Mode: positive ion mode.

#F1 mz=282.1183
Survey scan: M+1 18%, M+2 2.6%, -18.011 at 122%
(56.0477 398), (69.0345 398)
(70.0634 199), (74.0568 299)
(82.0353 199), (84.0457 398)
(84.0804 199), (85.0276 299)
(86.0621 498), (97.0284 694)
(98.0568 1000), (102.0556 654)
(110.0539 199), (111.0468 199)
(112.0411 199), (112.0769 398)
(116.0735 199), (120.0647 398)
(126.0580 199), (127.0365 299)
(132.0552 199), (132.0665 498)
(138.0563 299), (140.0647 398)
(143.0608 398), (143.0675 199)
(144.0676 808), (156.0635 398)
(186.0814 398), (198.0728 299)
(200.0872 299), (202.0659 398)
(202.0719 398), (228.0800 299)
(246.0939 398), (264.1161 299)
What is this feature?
Best ion formula, uncertain: C10H20NO8+. Retention 436 s.

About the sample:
Source: Homo sapiens
Mass spectrometer: ABI Sciex 6600 TripleTOF
Study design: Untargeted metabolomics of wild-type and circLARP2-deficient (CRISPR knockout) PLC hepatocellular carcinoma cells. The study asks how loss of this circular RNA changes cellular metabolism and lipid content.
Genotype: circLARP2 knockout
Strain: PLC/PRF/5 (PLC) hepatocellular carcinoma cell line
Material: Cultured cells
This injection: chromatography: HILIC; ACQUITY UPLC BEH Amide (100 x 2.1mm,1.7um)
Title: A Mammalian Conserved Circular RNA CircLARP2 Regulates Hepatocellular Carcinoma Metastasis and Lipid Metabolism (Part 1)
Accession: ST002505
